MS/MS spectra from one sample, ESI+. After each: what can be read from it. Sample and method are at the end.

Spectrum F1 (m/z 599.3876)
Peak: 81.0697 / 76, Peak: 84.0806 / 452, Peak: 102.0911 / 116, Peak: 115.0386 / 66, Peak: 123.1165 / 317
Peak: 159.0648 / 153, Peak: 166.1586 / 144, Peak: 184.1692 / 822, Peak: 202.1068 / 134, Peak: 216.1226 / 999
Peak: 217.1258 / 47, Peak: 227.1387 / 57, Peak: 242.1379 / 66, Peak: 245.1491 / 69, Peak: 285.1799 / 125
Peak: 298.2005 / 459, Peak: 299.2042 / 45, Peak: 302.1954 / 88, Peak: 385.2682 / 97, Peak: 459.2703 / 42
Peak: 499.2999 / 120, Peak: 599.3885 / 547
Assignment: Best ion formula, uncertain: C31H55N2O9+. Confidence 0.67. It comes off at 2.7 min.
Peak assignments: 599.3885 precursor; 499.2999 C25H43N2O8+; 459.2703 C22H39N2O8+; 385.2682 C20H37N2O5+; 302.1954 C15H28NO5+; 298.2005 C16H28NO4+; 285.1799 C14H25N2O4+; 245.1491 C11H21N2O4+; 242.1379 C12H20NO4+; 227.1387 C11H19N2O3+; 216.1226 C10H18NO4+; 202.1068 C9H16NO4+; 184.1692 C11H22NO+; 166.1586 C11H20N+; 159.0648 C7H11O4+; 123.1165 C9H15+; 115.0386 C5H7O3+; 102.0911 C5H12NO+; 84.0806 C5H10N+; 81.0697 C6H9+

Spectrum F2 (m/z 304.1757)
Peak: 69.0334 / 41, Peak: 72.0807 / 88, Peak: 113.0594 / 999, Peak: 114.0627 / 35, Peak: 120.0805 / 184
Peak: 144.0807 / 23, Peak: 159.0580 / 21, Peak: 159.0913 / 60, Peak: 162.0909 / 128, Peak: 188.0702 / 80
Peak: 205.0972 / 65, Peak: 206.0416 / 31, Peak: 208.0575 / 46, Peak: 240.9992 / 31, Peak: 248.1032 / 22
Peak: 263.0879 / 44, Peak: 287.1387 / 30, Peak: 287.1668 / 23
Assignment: [M+NH4]+ of C14H22O6; best candidate, uncertain: C=C(C)C(=O)OCCOCCOCCOC(=O)C(=C)C. Confidence 0.68. It comes off at 2.6 min.
Peak assignments: 188.0702 C11H10NO2+; 162.0909 C10H12NO+; 113.0594 C6H9O2+; 69.0334 C4H5O+
Possible structures for C14H22O6 [M+NH4]+ (probability): C=C(C)C(=O)OCCOCCOCCOC(=O)C(=C)C (0.68); other (0.32)

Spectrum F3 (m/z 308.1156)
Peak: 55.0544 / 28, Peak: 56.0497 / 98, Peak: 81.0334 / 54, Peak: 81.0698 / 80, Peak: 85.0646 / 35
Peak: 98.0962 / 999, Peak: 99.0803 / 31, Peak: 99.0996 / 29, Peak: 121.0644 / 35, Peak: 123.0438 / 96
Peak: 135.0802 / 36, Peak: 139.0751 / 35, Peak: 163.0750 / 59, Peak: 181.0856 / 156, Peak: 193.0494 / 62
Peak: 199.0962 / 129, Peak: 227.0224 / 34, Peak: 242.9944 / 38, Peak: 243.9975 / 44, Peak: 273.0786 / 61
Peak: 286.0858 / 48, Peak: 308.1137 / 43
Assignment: Formula candidates: C12H22NO6S+ 0.68; C15H19ClN3O2+ 0.09. The first would be C12H21NO6S as [M+H]+. If C12H22NO6S+: peaks explained: 273.0786 C12H17O5S+, 199.0962 C10H15O4+, 193.0494 C10H9O4+, 181.0856 C10H13O3+, 163.0750 C10H11O2+, 123.0438 C7H7O2+, 98.0962 C6H12N+, 81.0698 C6H9+, 81.0334 C5H5O+, 56.0497 C3H6N+. It comes off at 2.6 min.

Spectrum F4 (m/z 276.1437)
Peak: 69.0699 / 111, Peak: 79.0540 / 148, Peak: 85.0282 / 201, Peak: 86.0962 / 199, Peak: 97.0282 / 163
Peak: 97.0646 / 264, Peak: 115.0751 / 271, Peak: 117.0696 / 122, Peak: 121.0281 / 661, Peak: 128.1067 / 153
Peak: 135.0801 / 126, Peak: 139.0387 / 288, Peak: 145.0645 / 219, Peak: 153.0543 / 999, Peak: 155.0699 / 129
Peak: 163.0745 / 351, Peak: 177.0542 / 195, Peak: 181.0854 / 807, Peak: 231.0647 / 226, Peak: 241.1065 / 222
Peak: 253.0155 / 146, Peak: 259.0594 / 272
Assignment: Best ion formula, uncertain: C12H22NO6+. This ion alone may not settle the call. Confidence 0.85. It comes off at 2.5 min.
Peak assignments: 241.1065 C12H17O5+; 181.0854 C10H13O3+; 177.0542 C10H9O3+; 163.0745 C10H11O2+; 155.0699 C8H11O3+; 145.0645 C10H9O+; 139.0387 C7H7O3+; 135.0801 C9H11O+; 121.0281 C7H5O2+; 117.0696 C9H9+; 115.0751 C6H11O2+; 97.0646 C6H9O+; 97.0282 C5H5O2+; 85.0282 C4H5O2+; 79.0540 C6H7+; 69.0699 C5H9+

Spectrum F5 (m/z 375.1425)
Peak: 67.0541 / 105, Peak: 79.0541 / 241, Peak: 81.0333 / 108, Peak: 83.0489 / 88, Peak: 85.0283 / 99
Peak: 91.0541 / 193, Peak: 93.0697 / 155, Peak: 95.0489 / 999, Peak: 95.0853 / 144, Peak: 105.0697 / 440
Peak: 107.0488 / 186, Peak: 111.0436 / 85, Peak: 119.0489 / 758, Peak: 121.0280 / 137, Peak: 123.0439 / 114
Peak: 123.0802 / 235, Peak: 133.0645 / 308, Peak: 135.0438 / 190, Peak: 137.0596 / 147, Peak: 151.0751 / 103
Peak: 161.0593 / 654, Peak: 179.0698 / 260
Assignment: Best ion formula, uncertain: C20H23O7+. Confidence 0.81. It comes off at 2.5 min.
Peak assignments: 179.0698 C10H11O3+; 161.0593 C10H9O2+; 151.0751 C9H11O2+; 137.0596 C8H9O2+; 135.0438 C8H7O2+; 133.0645 C9H9O+; 123.0802 C8H11O+; 123.0439 C7H7O2+; 121.0280 C7H5O2+; 119.0489 C8H7O+; 111.0436 C6H7O2+; 107.0488 C7H7O+; 105.0697 C8H9+; 95.0853 C7H11+; 95.0489 C6H7O+; 93.0697 C7H9+; 91.0541 C7H7+; 85.0283 C4H5O2+; 83.0489 C5H7O+; 81.0333 C5H5O+; 79.0541 C6H7+; 67.0541 C5H7+

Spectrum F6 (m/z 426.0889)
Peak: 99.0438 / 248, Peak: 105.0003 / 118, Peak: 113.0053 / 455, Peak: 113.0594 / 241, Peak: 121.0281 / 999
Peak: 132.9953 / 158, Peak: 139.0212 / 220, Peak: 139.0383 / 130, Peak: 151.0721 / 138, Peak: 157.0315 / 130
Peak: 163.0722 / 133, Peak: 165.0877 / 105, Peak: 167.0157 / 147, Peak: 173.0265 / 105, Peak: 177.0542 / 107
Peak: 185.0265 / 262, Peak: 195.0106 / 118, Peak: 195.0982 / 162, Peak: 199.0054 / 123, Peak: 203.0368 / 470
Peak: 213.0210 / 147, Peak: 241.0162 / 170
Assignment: Fragments with one fitting formula: 139.0383 C7H7O3+, 113.0594 C6H9O2+, 99.0438 C5H7O2+. It comes off at 2.8 min.

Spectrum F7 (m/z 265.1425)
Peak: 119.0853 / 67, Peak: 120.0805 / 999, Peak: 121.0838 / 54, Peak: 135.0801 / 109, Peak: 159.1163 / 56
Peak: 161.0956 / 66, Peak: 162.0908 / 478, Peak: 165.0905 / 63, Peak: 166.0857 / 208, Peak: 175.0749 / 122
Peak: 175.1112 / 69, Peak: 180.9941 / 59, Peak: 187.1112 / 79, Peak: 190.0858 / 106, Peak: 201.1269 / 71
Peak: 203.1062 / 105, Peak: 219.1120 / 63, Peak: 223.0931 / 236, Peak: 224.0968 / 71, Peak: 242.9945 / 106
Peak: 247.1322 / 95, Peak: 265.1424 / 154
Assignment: Fragments with one fitting formula: 159.1163 C12H15+, 135.0801 C9H11O+, 120.0805 C8H10N+, 119.0853 C9H11+. Often a marker: 120.0805 (phenylalanine immonium); isomers are possible. It comes off at 2.6 min.

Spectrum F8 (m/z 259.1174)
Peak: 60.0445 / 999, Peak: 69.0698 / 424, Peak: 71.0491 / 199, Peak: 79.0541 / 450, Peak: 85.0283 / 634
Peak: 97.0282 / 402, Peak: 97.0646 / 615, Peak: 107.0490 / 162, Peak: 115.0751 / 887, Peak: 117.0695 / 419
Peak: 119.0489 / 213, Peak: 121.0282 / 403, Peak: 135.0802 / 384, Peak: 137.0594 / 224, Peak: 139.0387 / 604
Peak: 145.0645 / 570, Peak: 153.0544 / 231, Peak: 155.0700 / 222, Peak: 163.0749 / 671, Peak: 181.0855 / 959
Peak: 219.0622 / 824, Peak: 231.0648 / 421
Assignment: Likely formula C12H18O6 ([M+H]+, ion C12H19O6+). Confidence 0.93. It comes off at 2.4 min.
Peak assignments: 181.0855 C10H13O3+; 163.0749 C10H11O2+; 155.0700 C8H11O3+; 153.0544 C8H9O3+; 145.0645 C10H9O+; 139.0387 C7H7O3+; 137.0594 C8H9O2+; 135.0802 C9H11O+; 121.0282 C7H5O2+; 119.0489 C8H7O+; 117.0695 C9H9+; 115.0751 C6H11O2+; 107.0490 C7H7O+; 97.0646 C6H9O+; 97.0282 C5H5O2+; 85.0283 C4H5O2+; 79.0541 C6H7+; 71.0491 C4H7O+; 69.0698 C5H9+

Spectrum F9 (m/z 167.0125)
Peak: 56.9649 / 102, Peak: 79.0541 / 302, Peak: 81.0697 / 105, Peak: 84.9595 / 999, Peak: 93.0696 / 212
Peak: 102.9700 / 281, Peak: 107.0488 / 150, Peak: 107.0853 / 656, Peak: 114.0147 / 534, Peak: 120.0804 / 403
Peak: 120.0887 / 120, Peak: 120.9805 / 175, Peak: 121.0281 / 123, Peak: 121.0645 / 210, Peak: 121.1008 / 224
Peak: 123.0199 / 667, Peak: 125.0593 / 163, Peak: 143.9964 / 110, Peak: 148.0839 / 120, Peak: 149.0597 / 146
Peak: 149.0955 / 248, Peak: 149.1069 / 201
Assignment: Reads as inorganic or metal-containing ion. This scan alone may not settle the call. Confidence 0.78. It comes off at 2.6 min.

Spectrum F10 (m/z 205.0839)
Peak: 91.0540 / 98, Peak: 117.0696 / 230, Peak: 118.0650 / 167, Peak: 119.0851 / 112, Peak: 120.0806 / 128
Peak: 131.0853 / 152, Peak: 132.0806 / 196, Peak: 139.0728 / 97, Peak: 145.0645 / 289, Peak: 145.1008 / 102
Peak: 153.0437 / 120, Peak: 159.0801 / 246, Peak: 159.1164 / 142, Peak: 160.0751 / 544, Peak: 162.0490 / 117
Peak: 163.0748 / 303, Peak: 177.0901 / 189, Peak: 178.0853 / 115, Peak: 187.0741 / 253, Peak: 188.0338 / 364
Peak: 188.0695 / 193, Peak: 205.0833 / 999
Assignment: Precursor loses H2O to 187.0741, CO to 177.0901. Fragments with one fitting formula: 145.1008 C11H13+, 132.0806 C9H10N+, 131.0853 C10H11+, 119.0851 C9H11+, 117.0696 C9H9+, 91.0540 C7H7+. Often a marker: 91.0540 (benzyl or tropylium); isomers are possible. It comes off at 2.7 min.

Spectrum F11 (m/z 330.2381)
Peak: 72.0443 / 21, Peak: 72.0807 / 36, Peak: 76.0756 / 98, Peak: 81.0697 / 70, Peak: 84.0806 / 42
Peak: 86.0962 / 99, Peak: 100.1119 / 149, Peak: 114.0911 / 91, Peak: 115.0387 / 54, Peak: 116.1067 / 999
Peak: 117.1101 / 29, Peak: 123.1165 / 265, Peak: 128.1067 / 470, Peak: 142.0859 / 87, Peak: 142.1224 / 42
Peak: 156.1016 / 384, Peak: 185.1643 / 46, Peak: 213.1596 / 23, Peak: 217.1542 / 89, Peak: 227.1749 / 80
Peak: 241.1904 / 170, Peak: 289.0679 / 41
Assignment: Likely formula C16H31N3O4 ([M+H]+, ion C16H32N3O4+). Confidence 0.76. It comes off at 2.7 min.
Peak assignments: 241.1904 C13H25N2O2+; 227.1749 C12H23N2O2+; 217.1542 C10H21N2O3+; 185.1643 C10H21N2O+; 156.1016 C8H14NO2+; 142.1224 C8H16NO+; 142.0859 C7H12NO2+; 128.1067 C7H14NO+; 123.1165 C9H15+; 116.1067 C6H14NO+; 115.0387 C5H7O3+; 114.0911 C6H12NO+; 100.1119 C6H14N+; 86.0962 C5H12N+; 84.0806 C5H10N+; 81.0697 C6H9+; 76.0756 C3H10NO+

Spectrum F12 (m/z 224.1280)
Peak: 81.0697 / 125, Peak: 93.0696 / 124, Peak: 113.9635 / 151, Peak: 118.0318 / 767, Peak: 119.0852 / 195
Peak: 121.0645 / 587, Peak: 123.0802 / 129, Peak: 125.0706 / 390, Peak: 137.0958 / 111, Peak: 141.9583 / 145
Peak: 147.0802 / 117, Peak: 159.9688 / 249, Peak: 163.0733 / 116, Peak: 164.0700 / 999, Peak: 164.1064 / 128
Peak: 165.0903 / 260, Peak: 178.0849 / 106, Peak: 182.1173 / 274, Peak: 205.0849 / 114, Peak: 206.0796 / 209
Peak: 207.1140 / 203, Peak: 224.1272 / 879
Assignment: Best ion formula, uncertain: C12H18NO3+. This scan alone may not settle the call. Confidence 0.87. It comes off at 2.5 min.
Peak assignments: 224.1272 precursor; 182.1173 C10H16NO2+; 178.0849 C10H12NO2+; 165.0903 C10H13O2+; 164.1064 C10H14NO+; 164.0700 C9H10NO2+; 147.0802 C10H11O+; 137.0958 C9H13O+; 123.0802 C8H11O+; 121.0645 C8H9O+; 119.0852 C9H11+; 93.0696 C7H9+; 81.0697 C6H9+

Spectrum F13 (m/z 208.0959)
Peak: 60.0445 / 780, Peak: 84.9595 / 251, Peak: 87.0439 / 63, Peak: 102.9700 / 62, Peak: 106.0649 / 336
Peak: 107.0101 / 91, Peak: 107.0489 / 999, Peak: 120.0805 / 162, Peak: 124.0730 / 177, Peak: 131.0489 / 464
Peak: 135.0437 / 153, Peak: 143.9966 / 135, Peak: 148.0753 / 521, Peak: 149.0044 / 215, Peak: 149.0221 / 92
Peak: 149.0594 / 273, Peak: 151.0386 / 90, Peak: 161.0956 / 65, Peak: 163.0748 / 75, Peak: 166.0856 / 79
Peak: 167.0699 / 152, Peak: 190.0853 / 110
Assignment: Likely 3-acetamido-3-phenylpropanoic acid, CC(=O)NC(CC(=O)O)c1ccccc1 (C11H13NO3, [M+H]+). Confidence 0.70. It comes off at 2.4 min.
Peak assignments: 190.0853 C11H12NO2+; 167.0699 C9H11O3+; 166.0856 C9H12NO2+; 163.0748 C10H11O2+; 151.0386 C8H7O3+; 149.0594 C9H9O2+ from *C(CC(=O)O)c1ccccc1; 149.0221 C8H5O3+; 148.0753 C9H10NO+ from *C(NC(C)=O)c1ccccc1; 135.0437 C8H7O2+; 131.0489 C9H7O+; 120.0805 C8H10N+; 107.0489 C7H7O+; 106.0649 C7H8N+; 87.0439 C4H7O2+; 60.0445 C2H6NO+
Possible structures for C11H13NO3 [M+H]+ (probability): 3-acetamido-3-phenylpropanoic acid, CC(=O)NC(CC(=O)O)c1ccccc1 (0.70); other (0.30)

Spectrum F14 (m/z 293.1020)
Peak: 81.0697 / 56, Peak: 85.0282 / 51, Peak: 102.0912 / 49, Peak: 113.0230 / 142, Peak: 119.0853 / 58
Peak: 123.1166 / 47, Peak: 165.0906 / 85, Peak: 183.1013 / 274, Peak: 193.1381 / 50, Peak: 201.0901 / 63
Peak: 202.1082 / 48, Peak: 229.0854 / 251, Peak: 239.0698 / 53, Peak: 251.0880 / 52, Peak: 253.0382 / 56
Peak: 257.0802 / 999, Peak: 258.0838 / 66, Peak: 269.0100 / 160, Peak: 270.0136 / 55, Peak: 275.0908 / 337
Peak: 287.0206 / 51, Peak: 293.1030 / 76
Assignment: Likely Altenuene, COc1cc(O)c2c(c1)C1=CC(O)C(O)CC1(C)OC2=O (C15H16O6, [M+H]+). Confidence 0.85. It comes off at 2.7 min.
Peak assignments: 293.1030 precursor; 275.0908 C15H15O5+; 257.0802 C15H13O4+; 239.0698 C15H11O3+; 229.0854 C14H13O3+; 201.0901 C13H13O2+; 165.0906 C10H13O2+; 119.0853 C9H11+; 113.0230 C5H5O3+; 85.0282 C4H5O2+; 81.0697 C6H9+
Possible structures for C15H16O6 [M+H]+ (probability): Altenuene, COc1cc(O)c2c(c1)C1=CC(O)C(O)CC1(C)OC2=O (0.85); other (0.15)

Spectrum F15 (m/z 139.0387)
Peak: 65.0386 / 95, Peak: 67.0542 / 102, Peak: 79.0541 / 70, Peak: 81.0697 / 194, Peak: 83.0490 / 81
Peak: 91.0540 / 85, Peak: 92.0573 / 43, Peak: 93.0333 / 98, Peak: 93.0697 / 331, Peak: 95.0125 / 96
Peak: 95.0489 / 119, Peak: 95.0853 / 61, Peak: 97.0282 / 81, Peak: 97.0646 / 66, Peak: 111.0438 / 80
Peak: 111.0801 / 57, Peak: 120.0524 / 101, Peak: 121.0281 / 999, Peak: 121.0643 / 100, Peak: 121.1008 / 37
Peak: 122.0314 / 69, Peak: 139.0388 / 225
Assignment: Likely formula C7H6O3 ([M+H]+, ion C7H7O3+). Confidence 0.77. It comes off at 2.6 min.
Peak assignments: 139.0388 precursor; 121.0281 C7H5O2+; 111.0438 C6H7O2+; 97.0282 C5H5O2+; 95.0489 C6H7O+; 95.0125 C5H3O2+; 93.0333 C6H5O+; 83.0490 C5H7O+; 67.0542 C5H7+; 65.0386 C5H5+
Possible structures for C7H6O3 [M+H]+ (probability): 3-(furan-2-yl)prop-2-enoic acid, O=C(O)C=Cc1ccco1 (0.13); 5-(2-oxopropylidene)furan-2-one, CC(=O)C=C1C=CC(=O)O1 (0.05); other (0.82)

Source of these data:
Organism or sample type: Alternaria
Acquired on: Q Exactive
Study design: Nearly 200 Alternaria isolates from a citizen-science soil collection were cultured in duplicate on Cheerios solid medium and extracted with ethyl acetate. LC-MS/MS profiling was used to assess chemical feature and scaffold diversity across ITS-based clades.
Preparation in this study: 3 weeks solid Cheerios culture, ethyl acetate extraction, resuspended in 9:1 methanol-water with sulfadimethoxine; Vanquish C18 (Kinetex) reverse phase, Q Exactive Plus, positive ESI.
Extract: ethyl acetate
Method: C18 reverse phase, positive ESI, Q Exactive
Material: fungal culture extract
Time: 3 weeks
Dataset: Chemical and Genetic Fungal Diversity
